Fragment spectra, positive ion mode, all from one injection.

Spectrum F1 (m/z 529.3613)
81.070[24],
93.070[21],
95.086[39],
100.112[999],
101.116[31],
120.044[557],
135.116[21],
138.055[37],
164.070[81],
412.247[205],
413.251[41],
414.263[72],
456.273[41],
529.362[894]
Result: Ion C31H49N2O5+, likely [M+H]+ of C31H48N2O5; structure open. Observed at 8.3 min.
Peak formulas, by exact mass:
- m/z 529.362 C31H49N2O5+ (precursor)
- m/z 456.273 C27H38NO5+ (loss of C4H11N)
- m/z 414.263 C25H36NO4+ (loss of C6H13NO)
- m/z 412.247 C25H34NO4+ (loss of C6H15NO)
- m/z 164.070 C9H10NO2+
- m/z 100.112 C6H14N+

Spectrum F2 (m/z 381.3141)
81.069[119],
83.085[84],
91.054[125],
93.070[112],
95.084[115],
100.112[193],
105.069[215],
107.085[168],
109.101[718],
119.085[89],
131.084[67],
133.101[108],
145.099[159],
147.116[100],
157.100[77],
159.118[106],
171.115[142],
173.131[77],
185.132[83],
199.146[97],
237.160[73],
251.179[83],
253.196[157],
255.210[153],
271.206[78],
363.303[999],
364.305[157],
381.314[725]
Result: Ion formula probably C27H41O+. May be an in-source fragment. Observed at 8.4 min.
Peak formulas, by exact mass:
- m/z 381.314 C27H41O+ (precursor)
- m/z 363.303 C27H39+ (loss of H2O)
- m/z 271.206 C19H27O+ (loss of C8H14)
- m/z 255.210 C19H27+ (loss of C8H14O)
- m/z 251.179 C19H23+ (loss of C8H18O)
- m/z 199.146 C15H19+ (loss of C12H22O)
- m/z 185.132 C14H17+ (loss of C13H24O)
- m/z 173.131 C13H17+
- m/z 171.115 C13H15+
- m/z 157.100 C12H13+
- m/z 147.116 C11H15+
- m/z 145.099 C11H13+
- m/z 133.101 C10H13+
- m/z 131.084 C10H11+
- m/z 119.085 C9H11+
- m/z 109.101 C8H13+
- m/z 107.085 C8H11+
- m/z 105.069 C8H9+
- m/z 95.084 C7H11+
- m/z 93.070 C7H9+
- m/z 91.054 C7H7+
- m/z 83.085 C6H11+
- m/z 81.069 C6H9+

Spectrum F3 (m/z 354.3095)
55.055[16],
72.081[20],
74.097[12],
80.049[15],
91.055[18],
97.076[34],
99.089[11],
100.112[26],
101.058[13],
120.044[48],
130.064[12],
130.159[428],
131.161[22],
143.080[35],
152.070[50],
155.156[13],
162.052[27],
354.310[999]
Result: Candidate ion formulas, none certain: C20H40N3O2+ (78% of fragment height). If right, neutral C20H39N3O2, [M+H]+. Under C20H40N3O2+: assigned ions: 152.070 C8H10NO2+, 143.080 C6H11N2O2+, 130.159 C8H20N+, 100.112 C6H14N+, 97.076 C5H9N2+, 72.081 C4H10N+. Observed at 8.4 min.

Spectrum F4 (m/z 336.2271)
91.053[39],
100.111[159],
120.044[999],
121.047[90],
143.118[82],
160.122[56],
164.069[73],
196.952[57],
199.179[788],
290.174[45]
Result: Ion C18H30N3O3+, likely [M+H]+ of C18H29N3O3; structure open. Observed at 8.4 min.
Peak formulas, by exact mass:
- m/z 290.174 C17H24NO3+ (loss of CH6N2)
- m/z 199.179 C11H23N2O+ (loss of C7H7NO2)
- m/z 164.069 C9H10NO2+ (loss of C9H20N2O)
- m/z 143.118 C7H15N2O+ (loss of C11H15NO2)
- m/z 100.111 C6H14N+

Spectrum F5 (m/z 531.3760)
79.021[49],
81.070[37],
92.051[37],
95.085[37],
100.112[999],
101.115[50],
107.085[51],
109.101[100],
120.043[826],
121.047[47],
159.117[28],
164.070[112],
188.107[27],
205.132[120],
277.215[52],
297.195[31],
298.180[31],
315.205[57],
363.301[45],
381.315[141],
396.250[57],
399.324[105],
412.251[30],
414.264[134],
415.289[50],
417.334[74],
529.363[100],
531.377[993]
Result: Ion formula probably C31H51N2O5+. Observed at 8.4 min.
Peak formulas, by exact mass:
- m/z 531.377 C31H51N2O5+ (precursor)
- m/z 417.334 C27H45O3+ (loss of C4H6N2O2)
- m/z 414.264 C25H36NO4+ (loss of C6H15NO)
- m/z 399.324 C27H43O2+ (loss of C4H8N2O3)
- m/z 381.315 C27H41O+ (loss of C4H10N2O4)
- m/z 315.205 C19H27N2O2+
- m/z 277.215 C18H29O2+
- m/z 205.132 C12H17N2O+
- m/z 164.070 C9H10NO2+
- m/z 109.101 C8H13+
- m/z 107.085 C8H11+
- m/z 100.112 C6H14N+

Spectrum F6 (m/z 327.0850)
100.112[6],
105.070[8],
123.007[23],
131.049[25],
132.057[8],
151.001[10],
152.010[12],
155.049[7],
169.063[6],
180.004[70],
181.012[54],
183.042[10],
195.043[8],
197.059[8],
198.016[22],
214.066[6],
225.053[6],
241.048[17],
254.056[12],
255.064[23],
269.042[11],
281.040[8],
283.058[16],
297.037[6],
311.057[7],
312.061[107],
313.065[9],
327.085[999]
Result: Tentatively Tlatlancuayin, COc1ccccc1-c1coc2cc3c(c(OC)c2c1=O)OCO3 or a related isomer (C18H14O6, [M+H]+). Observed at 8.3 min.
Candidates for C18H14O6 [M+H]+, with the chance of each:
- 0.17 Tlatlancuayin, COc1ccccc1-c1coc2cc3c(c(OC)c2c1=O)OCO3
- 0.07 COc1cccc(-c2coc3cc4c(c(OC)c3c2=O)OCO4)c1 (in silico)
- 0.76 other
Peak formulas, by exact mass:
- m/z 327.085 C18H15O6+ (precursor)
- m/z 297.037 C16H9O6+ (loss of C2H6)
- m/z 283.058 C16H11O5+ (loss of C2H4O)
- m/z 269.042 C15H9O5+ (loss of C3H6O)
- m/z 255.064 C15H11O4+ (loss of C3H4O2)
- m/z 241.048 C14H9O4+ (loss of C4H6O2)
- m/z 225.053 C14H9O3+ (loss of C4H6O3)
- m/z 197.059 C13H9O2+ (loss of C5H6O4)
- m/z 195.043 C13H7O2+ (loss of C5H8O4)
- m/z 183.042 C12H7O2+ (loss of C6H8O4)
- m/z 181.012 C8H5O5+ (loss of C10H10O)
- m/z 169.063 C12H9O+ (loss of C6H6O5)
- m/z 155.049 C11H7O+ (loss of C7H8O5)
- m/z 131.049 C9H7O+ (loss of C9H8O5)
- m/z 105.070 C8H9+

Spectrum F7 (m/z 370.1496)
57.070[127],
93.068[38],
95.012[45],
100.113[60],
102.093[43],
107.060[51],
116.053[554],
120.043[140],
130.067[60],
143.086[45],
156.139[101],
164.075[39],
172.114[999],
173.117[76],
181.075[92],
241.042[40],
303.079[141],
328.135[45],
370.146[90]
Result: Ion C18H28NO3S2+, likely [M+H]+ of C18H27NO3S2; structure open. Observed at 8.5 min.
Peak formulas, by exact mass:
- m/z 370.146 C18H28NO3S2+ (precursor)
- m/z 328.135 C16H26NO2S2+ (loss of C2H2O)
- m/z 172.114 C9H18NS+ (loss of C9H10O3S)
- m/z 143.086 C11H11+
- m/z 130.067 C6H12NS+
- m/z 116.053 C5H10NS+
- m/z 95.012 C5H3O2+
- m/z 57.070 C4H9+

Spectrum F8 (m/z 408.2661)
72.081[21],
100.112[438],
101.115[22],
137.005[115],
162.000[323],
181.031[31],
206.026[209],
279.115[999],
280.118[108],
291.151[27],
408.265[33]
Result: By mass alone: 100.112 C6H14N+. Candidate ion formulas, none certain: C22H38N3O2S+ (84% of fragment height). Observed at 8.3 min.

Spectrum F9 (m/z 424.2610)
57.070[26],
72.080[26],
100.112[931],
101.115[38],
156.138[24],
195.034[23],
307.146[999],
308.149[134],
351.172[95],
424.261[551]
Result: By mass alone: 100.112 C6H14N+. Candidate ion formulas, none certain: C22H38N3O3S+ (81% of fragment height). Observed at 8.4 min.

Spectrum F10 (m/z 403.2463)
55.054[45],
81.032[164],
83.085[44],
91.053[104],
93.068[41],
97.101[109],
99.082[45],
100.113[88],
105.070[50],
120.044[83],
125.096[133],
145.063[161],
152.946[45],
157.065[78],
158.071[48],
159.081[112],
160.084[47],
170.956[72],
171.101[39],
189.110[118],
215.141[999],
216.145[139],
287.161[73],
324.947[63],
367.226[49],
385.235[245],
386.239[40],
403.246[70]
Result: Ion C24H35O5+, likely [M+H]+ of C24H34O5; structure open. Observed at 8.5 min.
Peak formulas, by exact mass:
- m/z 403.246 C24H35O5+ (precursor)
- m/z 385.235 C24H33O4+ (loss of H2O)
- m/z 367.226 C24H31O3+ (loss of 2 H2O)
- m/z 287.161 C18H23O3+ (loss of C6H12O2)
- m/z 215.141 C15H19O+ (loss of C9H16O4)
- m/z 189.110 C9H17O4+
- m/z 145.063 C10H9O+
- m/z 125.096 C8H13O+
- m/z 105.070 C8H9+
- m/z 97.101 C7H13+
- m/z 93.068 C7H9+
- m/z 91.053 C7H7+
- m/z 83.085 C6H11+
- m/z 81.032 C5H5O+
- m/z 55.054 C4H7+

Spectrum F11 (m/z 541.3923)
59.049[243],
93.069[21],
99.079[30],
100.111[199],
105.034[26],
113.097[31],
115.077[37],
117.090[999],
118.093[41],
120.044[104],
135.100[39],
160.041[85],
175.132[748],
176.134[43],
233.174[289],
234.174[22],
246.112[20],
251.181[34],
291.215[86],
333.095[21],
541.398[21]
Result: [M+H]+ of C27H56O10; best candidate, uncertain: PPG (9), CC(O)COC(C)COC(C)COC(C)COC(C)COC(C)COC(C)COC(C)COC(C)CO. Observed at 8.3 min.
Candidates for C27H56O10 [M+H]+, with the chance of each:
- 0.63 PPG (9), CC(O)COC(C)COC(C)COC(C)COC(C)COC(C)COC(C)COC(C)COC(C)CO
- 0.37 other
Peak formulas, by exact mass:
- m/z 291.215 C15H31O5+
- m/z 233.174 C12H25O4+
- m/z 175.132 C9H19O3+
- m/z 117.090 C6H13O2+
- m/z 59.049 C3H7O+

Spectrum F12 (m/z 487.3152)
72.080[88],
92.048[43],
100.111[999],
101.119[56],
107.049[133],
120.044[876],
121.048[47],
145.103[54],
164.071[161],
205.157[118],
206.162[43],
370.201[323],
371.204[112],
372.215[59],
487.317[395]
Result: [M+H]+ of C28H42N2O5; best candidate, uncertain: fenoxedil, CCCCOc1ccc(OCC(=O)N(CCN(CC)CC)c2cc(OCC)ccc2OCC)cc1. Observed at 8.4 min.
Candidates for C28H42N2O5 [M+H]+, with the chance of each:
- 0.59 fenoxedil, CCCCOc1ccc(OCC(=O)N(CCN(CC)CC)c2cc(OCC)ccc2OCC)cc1
- 0.41 other
Peak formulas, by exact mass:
- m/z 487.317 C28H43N2O5+ (precursor)
- m/z 372.215 C22H30NO4+ (loss of C6H13NO)
- m/z 370.201 C22H28NO4+ (loss of C6H15NO)
- m/z 205.157 C14H21O+
- m/z 164.071 C9H10NO2+
- m/z 107.049 C7H7O+
- m/z 100.111 C6H14N+
- m/z 92.048 C6H6N+
- m/z 72.080 C4H10N+

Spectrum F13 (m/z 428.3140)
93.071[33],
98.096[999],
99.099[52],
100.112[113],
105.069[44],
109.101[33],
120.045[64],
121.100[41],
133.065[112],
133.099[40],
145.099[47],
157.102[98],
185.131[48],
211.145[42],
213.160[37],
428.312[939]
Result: Ion C27H42NO3+, likely [M+H]+ of C27H41NO3; structure open. Observed at 8.4 min.
Candidates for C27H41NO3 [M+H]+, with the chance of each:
- 0.19 Peimisine, CC1=C2CC3C(CC(=O)C4CC(O)CCC43C)C2CCC12OC1CC(C)CNC1C2C
- 0.06 CC1CCC2C(C)C3CCC4(O)C(CC5C4CC(=O)C4CC(=O)CCC45C)C3CN2C1
- 0.04 CC1CCC2C(C)C3CC(O)C4C(=C3CN2C1)CC1C4CC(=O)C2CC(O)CCC21C (in silico)
- 0.71 other
Peak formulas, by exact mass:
- m/z 428.312 C27H42NO3+ (precursor)
- m/z 185.131 C14H17+
- m/z 145.099 C11H13+
- m/z 121.100 C9H13+
- m/z 105.069 C8H9+
- m/z 100.112 C6H14N+
- m/z 98.096 C6H12N+

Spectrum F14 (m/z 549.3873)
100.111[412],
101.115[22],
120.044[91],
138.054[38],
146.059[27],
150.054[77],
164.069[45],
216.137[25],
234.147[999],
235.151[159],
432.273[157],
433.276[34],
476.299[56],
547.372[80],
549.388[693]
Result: Ion C31H53N2O6+, likely [M+H]+ of C31H52N2O6; structure open. Observed at 8.3 min.
Peak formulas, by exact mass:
- m/z 549.388 C31H53N2O6+ (precursor)
- m/z 476.299 C27H42NO6+ (loss of C4H11N)
- m/z 432.273 C25H38NO5+ (loss of C6H15NO)
- m/z 234.147 C14H20NO2+
- m/z 164.069 C9H10NO2+
- m/z 150.054 C8H8NO2+
- m/z 100.111 C6H14N+

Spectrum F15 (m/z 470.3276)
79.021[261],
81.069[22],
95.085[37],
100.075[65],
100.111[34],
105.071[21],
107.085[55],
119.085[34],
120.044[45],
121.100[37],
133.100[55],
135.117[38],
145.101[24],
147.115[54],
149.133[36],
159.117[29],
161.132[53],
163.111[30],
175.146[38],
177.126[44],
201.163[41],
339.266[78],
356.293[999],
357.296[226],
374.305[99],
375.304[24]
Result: Candidate ion formulas, none certain: C26H48NO4S+ (100% of fragment height); C29H44NO4+ (91% of fragment height). If right, neutral C26H47NO4S, [M+H]+. Under C26H48NO4S+: assigned ions: 356.293 C24H38NO+, 339.266 C24H35O+, 201.163 C15H21+, 177.126 C12H17O+, 161.132 C12H17+, 147.115 C11H15+, 133.100 C10H13+, 107.085 C8H11+, 100.075 C5H10NO+, 79.021 C2H7OS+. Observed at 8.5 min.

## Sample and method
Instrument: ESI-qQTOF Impact II
Run type: medium control
Medium: A1 medium
Project: Streptomyces sp. BRA-346 ChemicalElicitation
